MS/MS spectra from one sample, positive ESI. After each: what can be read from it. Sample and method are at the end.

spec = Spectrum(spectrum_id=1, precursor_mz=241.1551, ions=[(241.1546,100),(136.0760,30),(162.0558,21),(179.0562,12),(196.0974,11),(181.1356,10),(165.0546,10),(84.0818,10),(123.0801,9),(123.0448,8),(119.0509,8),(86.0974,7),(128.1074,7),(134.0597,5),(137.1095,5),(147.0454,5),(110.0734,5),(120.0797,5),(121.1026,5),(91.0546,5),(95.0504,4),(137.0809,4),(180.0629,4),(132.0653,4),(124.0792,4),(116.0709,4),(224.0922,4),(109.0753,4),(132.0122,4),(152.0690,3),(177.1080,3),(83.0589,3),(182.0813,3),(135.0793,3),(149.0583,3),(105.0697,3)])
Losses from the precursor: C2H7N to 196.0974. Main product ions: 196.0974 C10H14NO3+, 136.0760 C8H10NO+. Ion formula probably C12H21N2O3+. Eluted at 33 s.

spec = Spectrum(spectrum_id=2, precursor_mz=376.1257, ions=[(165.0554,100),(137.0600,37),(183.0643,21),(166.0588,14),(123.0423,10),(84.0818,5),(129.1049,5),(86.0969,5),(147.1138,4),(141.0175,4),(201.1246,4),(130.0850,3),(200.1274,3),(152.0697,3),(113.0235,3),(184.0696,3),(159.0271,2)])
C15H22NO10+; most likely C15H18O10 as [M+NH4]+. No structure assigned. Class: Organooxygen compounds. This scan alone may not settle the call. Eluted at 52 s.

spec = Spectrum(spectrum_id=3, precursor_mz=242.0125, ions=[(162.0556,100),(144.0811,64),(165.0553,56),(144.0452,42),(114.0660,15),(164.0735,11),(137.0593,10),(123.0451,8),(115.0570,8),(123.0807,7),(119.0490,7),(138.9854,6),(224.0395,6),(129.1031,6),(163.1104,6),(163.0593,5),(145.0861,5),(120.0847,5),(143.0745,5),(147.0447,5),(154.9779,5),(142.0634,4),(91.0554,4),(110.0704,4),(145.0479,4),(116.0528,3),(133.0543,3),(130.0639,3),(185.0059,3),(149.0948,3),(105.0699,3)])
Losses from the precursor: SO3 to 162.0556. Formula: undetermined. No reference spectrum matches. Eluted at 67 s.

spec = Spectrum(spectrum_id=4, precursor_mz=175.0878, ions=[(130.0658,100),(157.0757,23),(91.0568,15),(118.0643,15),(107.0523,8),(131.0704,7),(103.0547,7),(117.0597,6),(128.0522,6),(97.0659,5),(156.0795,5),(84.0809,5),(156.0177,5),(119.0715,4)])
Losses from the precursor: CH3NO to 130.0658. Peaks explained: 157.0757 C10H9N2+, 130.0658 C9H8N+. Ion formula probably C10H11N2O+. Eluted at 69 s.
Chance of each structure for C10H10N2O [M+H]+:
2-amino-1-(1H-indol-3-yl)ethanone, NCC(=O)c1c[nH]c2ccccc12: 0.17
not listed: 0.83

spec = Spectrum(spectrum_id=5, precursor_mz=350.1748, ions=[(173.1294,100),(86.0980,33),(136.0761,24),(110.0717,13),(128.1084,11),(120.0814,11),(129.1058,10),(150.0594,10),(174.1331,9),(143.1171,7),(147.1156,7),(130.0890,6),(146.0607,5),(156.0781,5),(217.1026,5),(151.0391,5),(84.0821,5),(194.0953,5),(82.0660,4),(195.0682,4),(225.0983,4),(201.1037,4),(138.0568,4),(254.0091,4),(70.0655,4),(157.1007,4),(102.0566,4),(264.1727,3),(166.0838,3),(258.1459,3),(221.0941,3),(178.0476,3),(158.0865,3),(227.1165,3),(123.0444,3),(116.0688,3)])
Assigned ions: 173.1294 C8H17N2O2+, 136.0761 C8H10NO+, 128.1084 C7H14NO+, 120.0814 C8H10N+, 110.0717 C5H8N3+, 86.0980 C5H12N+. C14H28N3O5S+; most likely C14H27N3O5S as [M+H]+. No structure assigned. Class: Carboxylic acids and derivatives. Eluted at 162 s.
Chance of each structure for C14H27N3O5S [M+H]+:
Ser-Leu-Met, CSCCC(NC(=O)C(CC(C)C)NC(=O)C(N)CO)C(=O)O: 0.06
Ser-Ile-Met, CCC(C)C(NC(=O)C(N)CO)C(=O)NC(CCSC)C(=O)O: 0.05
not listed: 0.89

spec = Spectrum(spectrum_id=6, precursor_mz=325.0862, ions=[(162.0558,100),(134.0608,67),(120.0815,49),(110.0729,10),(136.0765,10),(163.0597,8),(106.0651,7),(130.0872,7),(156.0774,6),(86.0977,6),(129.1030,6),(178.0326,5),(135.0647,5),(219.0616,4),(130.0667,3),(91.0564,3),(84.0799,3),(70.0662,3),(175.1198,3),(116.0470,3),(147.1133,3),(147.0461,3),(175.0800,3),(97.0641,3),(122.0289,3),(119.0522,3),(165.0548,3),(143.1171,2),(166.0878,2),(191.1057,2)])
Formula candidates: C14H17N2O5S+ 0.65. If right, neutral C14H16N2O5S, [M+H]+. If C14H17N2O5S+: main product ions: 162.0558 C9H8NO2+, 134.0608 C8H8NO+. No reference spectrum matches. Eluted at 165 s.

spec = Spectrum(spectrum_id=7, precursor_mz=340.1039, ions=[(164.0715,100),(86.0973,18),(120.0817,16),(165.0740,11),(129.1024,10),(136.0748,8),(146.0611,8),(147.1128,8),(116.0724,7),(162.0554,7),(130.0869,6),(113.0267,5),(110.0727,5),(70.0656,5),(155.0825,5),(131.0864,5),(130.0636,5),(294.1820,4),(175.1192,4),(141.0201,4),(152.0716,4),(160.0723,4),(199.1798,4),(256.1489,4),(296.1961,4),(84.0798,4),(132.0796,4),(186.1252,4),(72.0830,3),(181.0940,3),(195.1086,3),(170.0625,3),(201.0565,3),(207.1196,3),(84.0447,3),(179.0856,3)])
Losses from the precursor: C6H8O6 to 164.0715. Fragments: 164.0715 C9H10NO2+, 146.0611 C9H8NO+, 120.0817 C8H10N+, 86.0973 C5H12N+. C15H18NO8+; most likely C15H17NO8 as [M+H]+. No structure assigned. Class: Organooxygen compounds. Eluted at 179 s.

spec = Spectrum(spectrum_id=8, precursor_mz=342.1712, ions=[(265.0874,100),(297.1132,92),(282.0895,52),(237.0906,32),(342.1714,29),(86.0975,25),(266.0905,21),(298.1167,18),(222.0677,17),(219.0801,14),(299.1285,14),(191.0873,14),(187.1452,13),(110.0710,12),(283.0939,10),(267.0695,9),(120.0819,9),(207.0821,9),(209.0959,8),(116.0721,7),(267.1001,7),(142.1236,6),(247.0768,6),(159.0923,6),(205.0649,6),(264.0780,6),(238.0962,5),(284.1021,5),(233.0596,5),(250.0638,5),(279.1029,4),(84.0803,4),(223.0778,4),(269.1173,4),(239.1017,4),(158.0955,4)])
Losses from the precursor: C2H7N to 297.1132. Peaks explained: 299.1285 C18H19O4+, 297.1132 C18H17O4+, 265.0874 C17H13O3+, 237.0906 C16H13O2+, 191.0873 C15H11+, 86.0975 C5H12N+. Composition C20H24NO4+; not identified further. Class: Aporphines. Eluted at 188 s.
Chance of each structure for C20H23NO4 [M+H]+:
Magnoflorine, COc1cc2c3c(c1[O-])-c1c(ccc(OC)c1O)CC3[N+](C)(C)CC2: 0.30
not listed: 0.70

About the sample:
Species: Mus musculus
Instrument: maXis
Preparation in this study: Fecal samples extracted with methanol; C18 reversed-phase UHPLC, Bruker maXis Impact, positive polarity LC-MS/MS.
Material: feces
Method: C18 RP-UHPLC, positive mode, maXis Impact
Extract: methanol
Dataset: SEED Mouse Fecal
Keywords: mouse, fecal, SEED
